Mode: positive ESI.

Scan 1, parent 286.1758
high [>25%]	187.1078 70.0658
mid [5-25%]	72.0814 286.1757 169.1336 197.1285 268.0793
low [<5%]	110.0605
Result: Tentatively Val-Pro-Ala, CC(NC(=O)C1CCCN1C(=O)C(N)C(C)C)C(=O)O or a related isomer (C13H23N3O4, [M+H]+). Retention time: 2.2 min.
Peaks: 286.1757 = C13H24N3O4+ (precursor); 197.1285 = C10H17N2O2+ loss of C3H7NO2; 187.1078 = C8H15N2O3+ loss of C5H9NO; 169.1336 = C9H17N2O+; 72.0814 = C4H10N+; 70.0658 = C4H8N+

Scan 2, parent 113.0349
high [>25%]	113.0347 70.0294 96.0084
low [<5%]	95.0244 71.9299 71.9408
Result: [M+H]+ of C4H4N2O2; best candidate, uncertain: Uracil, O=c1cc[nH]c(=O)[nH]1. Class: Diazines. Retention time: 2.1 min.
Peaks: 113.0347 = C4H5N2O2+ (precursor); 96.0084 = C4H2NO2+ loss of NH3; 95.0244 = C4H3N2O+ loss of H2O; 70.0294 = C3H4NO+ loss of HNCO
Structure candidates for C4H4N2O2 [M+H]+, most likely first: Uracil, O=c1cc[nH]c(=O)[nH]1, p=0.53; something else, p=0.47

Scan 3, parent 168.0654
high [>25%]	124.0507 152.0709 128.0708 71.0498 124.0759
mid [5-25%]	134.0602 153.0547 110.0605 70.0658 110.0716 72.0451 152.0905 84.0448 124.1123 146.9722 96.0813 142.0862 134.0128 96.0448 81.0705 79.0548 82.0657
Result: Composition C8H10NO3+; not identified further. Retention time: 2.1 min.

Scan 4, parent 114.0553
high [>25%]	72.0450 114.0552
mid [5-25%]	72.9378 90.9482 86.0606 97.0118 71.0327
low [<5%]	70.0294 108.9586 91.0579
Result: C5H8NO2+; most likely C5H7NO2 as [M+H]+. No structure assigned. Retention time: 2.2 min.
Peaks: 114.0552 = C5H8NO2+ (precursor); 86.0606 = C4H8NO+ loss of CO; 72.0450 = C3H6NO+ loss of C2H2O; 70.0294 = C3H4NO+ loss of C2H4O

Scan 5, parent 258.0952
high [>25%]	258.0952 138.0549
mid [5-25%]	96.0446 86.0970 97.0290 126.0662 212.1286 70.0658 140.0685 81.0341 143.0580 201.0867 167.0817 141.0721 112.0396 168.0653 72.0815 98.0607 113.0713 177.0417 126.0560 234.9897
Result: Best ion formula, uncertain: C9H17NNaO6+. This ion alone may not settle the call. Retention time: 2.3 min.
Peaks: 258.0952 = C9H17NNaO6+ (precursor); 168.0653 = C8H10NO3+ loss of CH7NaO3; 140.0685 = C5H11NNaO2+; 138.0549 = C7H8NO2+; 126.0560 = C6H8NO2+; 112.0396 = C5H6NO2+; 98.0607 = C5H8NO+; 97.0290 = C5H5O2+; 96.0446 = C5H6NO+; 86.0970 = C5H12N+; 81.0341 = C5H5O+; 72.0815 = C4H10N+; 70.0658 = C4H8N+

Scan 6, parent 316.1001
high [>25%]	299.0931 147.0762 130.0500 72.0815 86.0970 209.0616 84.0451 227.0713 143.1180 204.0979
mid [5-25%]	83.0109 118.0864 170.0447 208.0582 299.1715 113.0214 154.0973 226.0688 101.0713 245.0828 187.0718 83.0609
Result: Best ion formula, uncertain: C11H19NNaO8+. Retention time: 2.2 min.

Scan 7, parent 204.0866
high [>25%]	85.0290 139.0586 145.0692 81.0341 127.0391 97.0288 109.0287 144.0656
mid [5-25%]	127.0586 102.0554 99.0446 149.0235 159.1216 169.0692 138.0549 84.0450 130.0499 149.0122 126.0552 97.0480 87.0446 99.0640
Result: Best ion formula, uncertain: C8H14NO5+. Retention time: 2.1 min.
Peaks: 127.0391 = C6H7O3+ loss of C2H7NO2; 109.0287 = C6H5O2+ loss of C2H9NO3; 99.0446 = C5H7O2+; 97.0288 = C5H5O2+; 87.0446 = C4H7O2+; 85.0290 = C4H5O2+; 81.0341 = C5H5O+

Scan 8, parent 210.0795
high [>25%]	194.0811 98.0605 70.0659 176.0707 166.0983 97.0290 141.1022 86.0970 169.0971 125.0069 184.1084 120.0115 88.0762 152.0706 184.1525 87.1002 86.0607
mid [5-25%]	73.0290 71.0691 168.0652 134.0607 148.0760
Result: Best ion formula, uncertain: C7H16NO4S+. The call may need more than this one scan. Retention time: 2.2 min.

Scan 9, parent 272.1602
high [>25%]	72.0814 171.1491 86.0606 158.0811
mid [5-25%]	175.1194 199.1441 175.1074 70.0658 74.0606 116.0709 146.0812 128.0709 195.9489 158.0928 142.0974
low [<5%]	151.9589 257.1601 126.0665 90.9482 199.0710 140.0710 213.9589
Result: Best ion formula, uncertain: C12H22N3O4+. The call may need more than this one scan. Retention time: 2.0 min.
Peaks: 199.1441 = C10H19N2O2+ loss of C2H3NO2; 175.1074 = C7H15N2O3+ loss of C5H7NO; 171.1491 = C9H19N2O+; 158.0928 = C6H12N3O2+; 158.0811 = C7H12NO3+; 146.0812 = C6H12NO3+; 142.0974 = C6H12N3O+; 128.0709 = C6H10NO2+; 116.0709 = C5H10NO2+; 86.0606 = C4H8NO+; 74.0606 = C3H8NO+; 72.0814 = C4H10N+; 70.0658 = C4H8N+

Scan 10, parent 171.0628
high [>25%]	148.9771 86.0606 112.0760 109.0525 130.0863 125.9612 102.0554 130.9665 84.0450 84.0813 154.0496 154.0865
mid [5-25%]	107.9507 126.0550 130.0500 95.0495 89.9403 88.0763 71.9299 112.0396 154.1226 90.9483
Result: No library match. Formula: undetermined. By mass alone: 130.0500 C5H8NO3+, 126.0550 C6H8NO2+, 112.0396 C5H6NO2+, 102.0554 C4H8NO2+. Retention time: 2.3 min.

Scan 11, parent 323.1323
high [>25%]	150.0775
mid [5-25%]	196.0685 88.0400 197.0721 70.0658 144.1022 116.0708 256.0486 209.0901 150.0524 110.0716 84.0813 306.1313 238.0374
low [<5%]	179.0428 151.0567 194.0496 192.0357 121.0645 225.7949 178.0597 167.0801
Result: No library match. Formula: undetermined. By mass alone: 150.0775 C6H8N5+, 144.1022 C7H14NO2+, 116.0708 C5H10NO2+, 110.0716 C5H8N3+, 84.0813 C5H10N+. Retention time: 2.0 min.

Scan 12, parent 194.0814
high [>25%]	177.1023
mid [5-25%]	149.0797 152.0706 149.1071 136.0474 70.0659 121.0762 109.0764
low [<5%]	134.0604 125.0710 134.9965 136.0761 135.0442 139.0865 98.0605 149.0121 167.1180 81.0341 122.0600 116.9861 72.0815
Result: Best ion formula, uncertain: C10H12NO3+. This scan alone may not settle the call. Some main peaks are unassigned, so the spectrum may be mixed. Retention time: 2.1 min.

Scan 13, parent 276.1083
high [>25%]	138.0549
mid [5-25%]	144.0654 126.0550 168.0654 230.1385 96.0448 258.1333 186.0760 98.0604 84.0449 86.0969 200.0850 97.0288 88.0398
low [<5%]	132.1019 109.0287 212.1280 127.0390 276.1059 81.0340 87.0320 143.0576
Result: [M+H-H2O]+ of C11H19NO8; best candidate, uncertain: N-Acetylmuramic Acid, CC(=O)NC1C(O)OC(CO)C(O)C1OC(C)C(=O)O. Class: Organooxygen compounds. Retention time: 2.2 min.
Peaks: 276.1059 = C11H18NO7+ (precursor); 186.0760 = C8H12NO4+ loss of C3H6O3; 168.0654 = C8H10NO3+; 144.0654 = C6H10NO3+; 138.0549 = C7H8NO2+; 132.1019 = C6H14NO2+; 127.0390 = C6H7O3+; 126.0550 = C6H8NO2+; 109.0287 = C6H5O2+; 98.0604 = C5H8NO+; 97.0288 = C5H5O2+; 96.0448 = C5H6NO+; 88.0398 = C3H6NO2+; 86.0969 = C5H12N+; 84.0449 = C4H6NO+
Structure candidates, most likely first: N-Acetylmuramic Acid, CC(=O)NC1C(O)OC(CO)C(O)C1OC(C)C(=O)O as [M+H-H2O]+, p=0.69; CC(O)=NC1C2OCC(O2)C(O)C1OC(C)C(=O)O as [M+H]+, p=0.17; something else, p=0.14

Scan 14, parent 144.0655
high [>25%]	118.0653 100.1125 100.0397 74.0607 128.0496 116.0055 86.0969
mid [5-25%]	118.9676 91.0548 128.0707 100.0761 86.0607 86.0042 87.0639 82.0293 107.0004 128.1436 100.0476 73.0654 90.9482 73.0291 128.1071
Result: Composition C6H10NO3+; not identified further. This ion alone may not settle the call. Some main peaks are unassigned, so the spectrum may be mixed. Retention time: 2.3 min.

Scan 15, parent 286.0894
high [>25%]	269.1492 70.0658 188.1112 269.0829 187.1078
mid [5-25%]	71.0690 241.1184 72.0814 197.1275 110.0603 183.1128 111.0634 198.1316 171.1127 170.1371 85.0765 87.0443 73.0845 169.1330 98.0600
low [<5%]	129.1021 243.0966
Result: Composition C10H17NNaO7+; not identified further. This ion alone may not settle the call. Some main peaks are unassigned, so the spectrum may be mixed. Retention time: 2.0 min.

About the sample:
Sample origin: Streptomyces sp. 11-1-2
Instrument: Q Exactive
Study design: Streptomyces sp. 11-1-2, a potato scab pathogen, was cultured on two nutrient-rich agar media to profile its specialized metabolites, including the phytotoxins nigericin and geldanamycin. Extracts from strain cultures were compared with medium-only controls.
Sample metadata: genotype: wild type; strain: 11-1-2; material: agar culture ethyl acetate extract; time: 14 days; medium: yeast extract-malt extract-starch agar
Title: Metabolomics of plant pathogen Streptomyces sp. 11-1-2
Keywords: Streptomyces, Phytotoxin, Plant pathogen, metabolomics
MassIVE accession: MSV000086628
